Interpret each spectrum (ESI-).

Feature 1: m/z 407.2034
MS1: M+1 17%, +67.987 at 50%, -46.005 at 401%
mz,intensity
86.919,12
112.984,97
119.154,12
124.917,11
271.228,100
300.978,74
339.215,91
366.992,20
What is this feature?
Tentative composition C20H30F3O5-. This ion alone may not settle the call. Eluted at 7.8 min. CE 40.

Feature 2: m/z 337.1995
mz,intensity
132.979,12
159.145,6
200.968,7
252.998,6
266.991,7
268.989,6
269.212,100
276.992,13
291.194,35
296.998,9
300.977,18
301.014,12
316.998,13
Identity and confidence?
Tentative composition C17H30NaO5-. This ion alone may not settle the call. The spectrum may be mixed. Eluted at 7.8 min. CE 40.

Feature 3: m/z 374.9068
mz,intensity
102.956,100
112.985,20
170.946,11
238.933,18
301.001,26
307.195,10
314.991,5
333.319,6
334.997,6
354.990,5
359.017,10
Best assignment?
Reads as salt cluster ion (C5H5O10ClNa5-). This scan alone may not settle the call. Estimated probability 0.95. The spectrum may be mixed. Eluted at 7.8 min. CE 40.

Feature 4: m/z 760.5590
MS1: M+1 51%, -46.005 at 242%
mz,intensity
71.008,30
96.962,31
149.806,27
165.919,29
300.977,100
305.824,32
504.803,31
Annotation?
Tentative composition C41H78NO11-. This ion alone may not settle the call. Some main peaks are unassigned, so the spectrum may be mixed. Eluted at 7.8 min. CE 40.

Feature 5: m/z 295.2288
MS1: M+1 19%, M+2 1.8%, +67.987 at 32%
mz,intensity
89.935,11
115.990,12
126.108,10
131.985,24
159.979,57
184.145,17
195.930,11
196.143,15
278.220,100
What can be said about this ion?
The ion is C18H31O3-. This scan alone may not settle the call. Some main peaks are unassigned, so the spectrum may be mixed. Eluted at 7.8 min. CE 40.

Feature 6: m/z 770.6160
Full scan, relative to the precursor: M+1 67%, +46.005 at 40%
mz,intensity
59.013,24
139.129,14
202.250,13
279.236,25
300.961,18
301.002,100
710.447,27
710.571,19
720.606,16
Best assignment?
Tentative composition C44H84NO9-. This scan alone may not settle the call. Eluted at 7.7 min. CE 40.

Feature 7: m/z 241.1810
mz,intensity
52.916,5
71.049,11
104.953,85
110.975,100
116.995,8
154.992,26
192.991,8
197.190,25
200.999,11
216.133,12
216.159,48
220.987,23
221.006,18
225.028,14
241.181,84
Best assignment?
Unknown. The spectrum may be mixed. Eluted at 7.8 min. CE 40.

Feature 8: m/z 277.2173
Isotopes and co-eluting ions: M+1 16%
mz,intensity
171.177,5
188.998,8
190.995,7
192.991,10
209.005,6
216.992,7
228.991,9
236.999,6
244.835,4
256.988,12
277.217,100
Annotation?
The ion is C18H29O2-. This scan alone may not settle the call. Eluted at 7.8 min. CE 40.

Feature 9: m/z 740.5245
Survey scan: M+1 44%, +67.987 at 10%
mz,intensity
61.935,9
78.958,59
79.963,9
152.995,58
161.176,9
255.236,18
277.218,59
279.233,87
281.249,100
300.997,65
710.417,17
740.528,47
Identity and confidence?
Tentative composition C41H75NO8P-. Eluted at 7.8 min. CE 40.

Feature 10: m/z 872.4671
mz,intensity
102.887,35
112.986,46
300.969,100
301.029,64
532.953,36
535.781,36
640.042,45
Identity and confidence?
Tentative composition C43H70NO17-. Some main peaks are unassigned, so the spectrum may be mixed. The spectrum may be mixed. Eluted at 7.8 min. CE 40.

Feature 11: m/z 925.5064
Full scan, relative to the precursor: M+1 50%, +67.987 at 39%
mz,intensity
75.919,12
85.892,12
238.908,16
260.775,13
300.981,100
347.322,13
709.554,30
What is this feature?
Tentative composition C46H79NaO15P-. This ion alone may not settle the call. Estimated probability 0.56. Eluted at 7.8 min. CE 40.

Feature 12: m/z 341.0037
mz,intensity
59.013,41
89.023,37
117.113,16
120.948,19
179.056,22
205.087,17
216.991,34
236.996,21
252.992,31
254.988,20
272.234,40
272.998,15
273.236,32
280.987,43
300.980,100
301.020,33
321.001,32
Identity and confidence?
Unknown. The spectrum may be mixed. Eluted at 7.8 min. CE 40.

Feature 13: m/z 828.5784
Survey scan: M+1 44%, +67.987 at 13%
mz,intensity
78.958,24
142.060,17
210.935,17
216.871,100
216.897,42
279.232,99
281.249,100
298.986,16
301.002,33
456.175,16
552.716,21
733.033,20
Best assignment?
Tentative composition C45H83NO10P-. Eluted at 7.8 min. CE 40.

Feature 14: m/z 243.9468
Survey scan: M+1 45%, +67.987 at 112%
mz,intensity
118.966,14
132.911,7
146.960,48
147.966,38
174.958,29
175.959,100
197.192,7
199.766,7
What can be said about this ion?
Likely inorganic or metal-containing ion. Estimated probability 0.80. Eluted at 7.8 min. CE 40.

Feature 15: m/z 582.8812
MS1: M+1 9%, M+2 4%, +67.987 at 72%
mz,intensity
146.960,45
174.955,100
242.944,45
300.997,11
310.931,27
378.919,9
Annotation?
Likely inorganic or metal-containing ion. Estimated probability 0.80. Eluted at 7.8 min. CE 40.

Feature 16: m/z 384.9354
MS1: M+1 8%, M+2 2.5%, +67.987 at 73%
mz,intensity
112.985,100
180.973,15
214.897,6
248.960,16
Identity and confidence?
Reads as salt cluster ion (C6O6F9Na2-). Estimated probability 0.96. Eluted at 7.8 min. CE 40.

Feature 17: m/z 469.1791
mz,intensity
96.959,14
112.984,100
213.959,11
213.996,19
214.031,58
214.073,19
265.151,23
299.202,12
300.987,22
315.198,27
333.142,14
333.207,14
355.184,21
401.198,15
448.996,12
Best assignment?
Formula candidates: C23H28F3N2O3S- 0.49. The spectrum may be mixed. Eluted at 7.8 min. CE 40.

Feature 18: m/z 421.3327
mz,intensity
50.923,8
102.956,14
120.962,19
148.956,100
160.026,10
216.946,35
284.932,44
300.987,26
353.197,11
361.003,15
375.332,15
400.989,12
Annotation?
The ion is C26H45O4-. This ion alone may not settle the call. Some main peaks are unassigned, so the spectrum may be mixed. The spectrum may be mixed. Eluted at 7.8 min. CE 40.

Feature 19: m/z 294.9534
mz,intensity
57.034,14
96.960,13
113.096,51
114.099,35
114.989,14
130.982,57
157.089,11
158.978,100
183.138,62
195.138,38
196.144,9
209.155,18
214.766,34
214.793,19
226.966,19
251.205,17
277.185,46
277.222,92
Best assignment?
Likely inorganic or metal-containing ion. This scan alone may not settle the call. Estimated probability 0.78. The spectrum may be mixed. Eluted at 7.8 min. CE 40.

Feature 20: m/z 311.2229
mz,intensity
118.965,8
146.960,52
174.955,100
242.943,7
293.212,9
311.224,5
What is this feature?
Tentative composition C18H31O4-. This ion alone may not settle the call. Some main peaks are unassigned, so the spectrum may be mixed. The spectrum may be mixed. Eluted at 7.8 min. CE 40.

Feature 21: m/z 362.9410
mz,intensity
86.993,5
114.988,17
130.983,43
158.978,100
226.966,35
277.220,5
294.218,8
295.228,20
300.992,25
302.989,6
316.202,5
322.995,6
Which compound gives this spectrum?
Likely inorganic or metal-containing ion. Estimated probability 0.80. The spectrum may be mixed. Eluted at 7.7 min. CE 40.

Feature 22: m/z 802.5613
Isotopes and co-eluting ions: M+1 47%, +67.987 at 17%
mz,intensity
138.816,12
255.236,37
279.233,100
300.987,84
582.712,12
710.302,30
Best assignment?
The ion is C43H81NO10P-. Eluted at 7.8 min. CE 40.

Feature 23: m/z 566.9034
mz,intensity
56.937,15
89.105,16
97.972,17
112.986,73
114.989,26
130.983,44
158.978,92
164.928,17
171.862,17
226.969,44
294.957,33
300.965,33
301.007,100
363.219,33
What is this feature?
Likely inorganic or metal-containing ion. This scan alone may not settle the call. Estimated probability 0.78. The spectrum may be mixed. Eluted at 7.8 min. CE 40.

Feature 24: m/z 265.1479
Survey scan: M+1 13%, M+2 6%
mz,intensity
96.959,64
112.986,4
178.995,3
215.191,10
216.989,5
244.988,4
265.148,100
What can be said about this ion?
Formula candidates: C12H25O4S- 0.57. The first would be C12H26O4S as [M-H]-. Eluted at 7.8 min. CE 40.

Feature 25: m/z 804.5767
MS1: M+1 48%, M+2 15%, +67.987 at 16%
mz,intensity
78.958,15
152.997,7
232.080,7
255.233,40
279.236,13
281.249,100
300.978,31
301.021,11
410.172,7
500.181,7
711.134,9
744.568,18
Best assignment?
The ion is C43H83NO10P-. Eluted at 7.8 min. CE 40.

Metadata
Species: Triticum aestivum
Mass spectrometer: Thermo Q Exactive HF-X Orbitrap
Run details: material: grain; method: negative polarity, C18; strain: Zhengmai 7698; extract: 80% methanol; chromatography: Reversed phase; Thermo Hypersil GOLD C18 (100 x 2.1mm, 1.9um); sample source: wheat grains
Data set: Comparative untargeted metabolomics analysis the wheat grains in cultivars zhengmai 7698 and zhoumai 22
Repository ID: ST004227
